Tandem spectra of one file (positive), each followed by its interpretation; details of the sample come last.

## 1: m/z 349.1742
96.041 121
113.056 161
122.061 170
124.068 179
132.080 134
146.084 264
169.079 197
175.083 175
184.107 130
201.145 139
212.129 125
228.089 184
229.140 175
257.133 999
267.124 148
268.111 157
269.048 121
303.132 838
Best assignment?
Tentative composition C18H25N2O5+. A better scan would help confirm this. It comes off at 2.9 min.

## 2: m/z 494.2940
91.053 41
98.099 51
139.121 41
171.042 40
173.096 56 C12H13O+
184.092 40
184.113 45
210.141 57
226.056 41
349.145 42 C19H25O4S+ (loss of C8H19NO)
396.325 490 C27H42NO+ (loss of H2O4S)
397.329 189
414.271 41
414.337 999 C27H44NO2+ (loss of SO3)
415.346 297
416.342 63
432.745 64
494.290 792 C27H44NO5S+ precursor
What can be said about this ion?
Ion C27H44NO5S+, likely [M+H]+ of C27H43NO5S; structure open. Estimated probability 0.76. It comes off at 2.9 min.

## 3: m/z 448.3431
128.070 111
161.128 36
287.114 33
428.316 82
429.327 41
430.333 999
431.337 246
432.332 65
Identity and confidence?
Ion formula C27H46NO4+; adduct and structure open. A better scan would help confirm this. It comes off at 2.9 min.

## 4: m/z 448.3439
97.046 47
100.068 42
128.068 250
130.072 42
173.142 42
221.109 46
235.034 47
255.212 50
257.227 65
291.120 65
291.204 114
331.062 49
341.095 46
412.303 50
428.323 63
430.331 999 C27H44NO3+ (loss of H2O)
431.335 85
443.177 46
What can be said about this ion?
Ion formula C27H46NO4+; adduct and structure open. Class: Steroids and steroid derivatives. A better scan would help confirm this. Estimated probability 0.95. It comes off at 2.9 min.

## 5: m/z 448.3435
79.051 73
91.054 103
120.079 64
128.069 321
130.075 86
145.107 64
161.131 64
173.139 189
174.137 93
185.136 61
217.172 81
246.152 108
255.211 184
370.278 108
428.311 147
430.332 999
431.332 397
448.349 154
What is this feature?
Tentative composition C27H46NO4+. It comes off at 3.0 min.

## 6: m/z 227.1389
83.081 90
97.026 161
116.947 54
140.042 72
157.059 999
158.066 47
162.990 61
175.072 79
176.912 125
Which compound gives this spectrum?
Ion formula C11H19N2O3+; adduct and structure open. A better scan would help confirm this. Much of the strong signal is not assigned to this ion. It comes off at 3.0 min.

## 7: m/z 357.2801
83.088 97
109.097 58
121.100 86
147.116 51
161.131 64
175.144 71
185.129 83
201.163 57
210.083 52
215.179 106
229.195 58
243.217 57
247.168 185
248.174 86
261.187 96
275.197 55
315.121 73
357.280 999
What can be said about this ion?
Fragments with one fitting formula: 147.116 C11H15+, 121.100 C9H13+. No confident formula. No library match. It comes off at 3.0 min.

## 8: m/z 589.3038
195.091 60 C13H11N2+
302.129 69 C21H18O2+•
316.142 89 C20H18N3O+
330.161 74 C23H22O2+•
332.172 57
333.184 251 C23H25O2+
344.176 96
346.194 195 C15H28N3O6+
347.194 137 C19H27N2O4+
348.203 111 C19H28N2O4+•
406.214 120 C29H28NO+ (loss of C4H13N3O5)
462.206 63 C31H28NO3+ (loss of C2H13N3O3)
464.215 484 C26H30N3O5+ (loss of C7H11NO)
465.222 441 C28H33O6+ (loss of C5H8N4)
466.228 227
467.235 66
587.282 60
589.302 999 C33H41N4O6+ precursor
Identity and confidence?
Tentative composition C33H41N4O6+. A better scan would help confirm this. Estimated probability 0.65. It comes off at 3.1 min.
Possible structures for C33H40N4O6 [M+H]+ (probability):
  C=CC1=C(C)C(CC2=NC(=Cc3[nH]c(CC4NC(=O)C(C)=C4CC)c(C)c3CCC(=O)O)C(CCC(=O)O)=C2C)NC1=O: 0.25
  other: 0.75

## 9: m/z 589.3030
288.147 58 C19H18N3+
303.141 52 C12H21N3O6+•
316.142 50 C20H18N3O+
318.161 72 C22H22O2+•
330.166 68 C14H24N3O6+
331.175 48 C17H23N4O3+
332.173 48 C21H22N3O+
333.187 222
334.187 46
346.189 283 C22H24N3O+
347.191 114
348.209 78 C24H28O2+•
405.204 54 C26H29O4+ (loss of C7H12N4O2)
406.213 153
464.216 358 C26H30N3O5+ (loss of C7H11NO)
465.225 371 C28H33O6+ (loss of C5H8N4)
466.235 130 C31H32NO3+ (loss of C2H9N3O3)
589.302 999 C33H41N4O6+ precursor
What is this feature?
Ion C33H41N4O6+, likely [M+H]+ of C33H40N4O6; structure open. Class: Tetrapyrroles and derivatives. Estimated probability 0.80. It comes off at 3.1 min.
Possible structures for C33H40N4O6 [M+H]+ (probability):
  CC=C1C(=CC2=NC(=Cc3[nH]c(CC4NC(=O)C(CC)=C4C)c(C)c3CCC(=O)O)C(CCC(=O)O)=C2C)NC(=O)C1C (in silico): 0.10
  other: 0.90

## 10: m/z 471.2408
107.082 130
202.175 118
215.179 168 C16H23+
227.185 123
295.205 125 C21H27O+ (loss of C3H12O6S)
309.257 492 C23H33+ (loss of CH6O7S)
310.260 203
337.256 346
355.265 999 C21H39O2S+ (loss of C3O5)
356.268 289
373.277 153
407.221 329 C23H35O4S+ (loss of CH2O2 + H2O)
408.185 130
408.225 271
453.230 605 C24H37O6S+ (loss of H2O)
468.224 228
469.220 286
471.245 118
Best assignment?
Ion C24H39O7S+, likely [M+H]+ of C24H38O7S; structure open. Class: Steroids and steroid derivatives. Estimated probability 0.70. It comes off at 3.1 min.

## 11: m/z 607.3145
148.075 590 C9H10NO+
149.080 50
166.086 735 C9H12NO2+
237.100 66 C15H13N2O+
273.159 156 C16H21N2O2+
285.128 60
291.170 999 C16H23N2O3+
292.172 158
299.142 161 C22H19O+
300.153 71 C13H22N3O5+
357.141 63
452.217 60
480.213 443
481.217 183
483.231 66
587.294 188
588.285 84
607.315 237
Annotation?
Ion C33H43N4O7+, likely [M+H]+ of C33H42N4O7; structure open. Class: Tetrapyrroles and derivatives. Estimated probability 0.73. It comes off at 3.1 min.

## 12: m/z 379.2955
255.171 33
273.184 70
290.215 72
344.260 181
361.285 999 C22H37N2O2+ (loss of H2O)
362.284 239
365.317 77
379.295 866 C22H39N2O3+ precursor
Which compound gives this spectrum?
Tentative composition C22H39N2O3+. A better scan would help confirm this. Estimated probability 0.79. It comes off at 3.2 min.

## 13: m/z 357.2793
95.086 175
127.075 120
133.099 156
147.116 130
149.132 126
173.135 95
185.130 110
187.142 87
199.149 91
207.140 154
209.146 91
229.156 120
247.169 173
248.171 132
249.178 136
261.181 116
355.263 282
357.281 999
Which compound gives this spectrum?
Fragments with one fitting formula: 149.132 C11H17+, 147.116 C11H15+, 127.075 C7H11O2+, 95.086 C7H11+. Formula candidates: C24H37O2+ 0.36. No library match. It comes off at 3.2 min.

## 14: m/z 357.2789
95.085 31 C7H11+
135.115 29
149.130 28
161.131 33 C12H17+ (loss of C12H20O2)
163.149 42
175.150 40
177.165 25
201.164 28
207.137 39 C13H19O2+ (loss of C11H18)
211.148 44 C16H19+ (loss of C8H18O2)
215.184 40
221.151 67 C14H21O2+ (loss of C10H16)
235.171 70
247.168 119 C16H23O2+ (loss of C8H14)
248.175 39 C16H24O2+•
249.184 34 C16H25O2+ (loss of C8H12)
261.185 124 C17H25O2+ (loss of C7H12)
357.279 999 C24H37O2+ precursor
Identity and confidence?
Likely Isodeoxycholic acid, CC(CCC(=O)O)C1CCC2C3C(O)CC4CCCCC4(C)C3CC(O)C12C or a close isomer (C24H40O4, [M+H-2H2O]+). Class: Steroids and steroid derivatives. Estimated probability 0.82. It comes off at 3.3 min.
Possible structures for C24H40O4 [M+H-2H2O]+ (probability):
  Isodeoxycholic acid, CC(CCC(=O)O)C1CCC2C3C(O)CC4CCCCC4(C)C3CC(O)C12C: 0.28
  Deoxycholic acid, CC(CCC(=O)O)C1CCC2C3CCC4CC(O)CCC4(C)C3CC(O)C12C: 0.10
  CC(CCC(=O)O)C1CCC2C3CCC4CC(O)CCC4(C)C3C(O)CC12C: 0.09
  11beta,12beta-Dihydroxy-5beta-cholan-24-oic Acid, CC(CCC(=O)O)C1CCC2C3CCC4CCCCC4(C)C3C(O)C(O)C12C: 0.07
  other: 0.46

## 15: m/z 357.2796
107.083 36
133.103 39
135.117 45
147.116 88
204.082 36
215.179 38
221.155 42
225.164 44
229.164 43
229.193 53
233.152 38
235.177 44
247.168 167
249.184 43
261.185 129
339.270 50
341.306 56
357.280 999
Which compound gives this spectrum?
Formula candidates: C24H37O2+ 0.82. Assuming C24H37O2+: fragments: 261.185 C17H25O2+, 249.184 C16H25O2+, 247.168 C16H23O2+, 233.152 C15H21O2+, 229.193 C17H25+, 225.164 C17H21+, 215.179 C16H23+, 147.116 C11H15+. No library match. It comes off at 3.3 min.

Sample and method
Source: Homo sapiens
MS platform: maXis
Study design: Fecal samples from a twin cohort were analysed by untargeted LC-MS to find non-invasive biomarkers of disease severity in non-alcoholic fatty liver disease. Healthy participants are compared with people with liver cirrhosis.
Method: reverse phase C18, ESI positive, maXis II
Material: feces
Clinical group: liver cirrhosis
Extract: methanol-water (1:1)
Data set: twin study
Tags: fecal, NAFLD, twins
MassIVE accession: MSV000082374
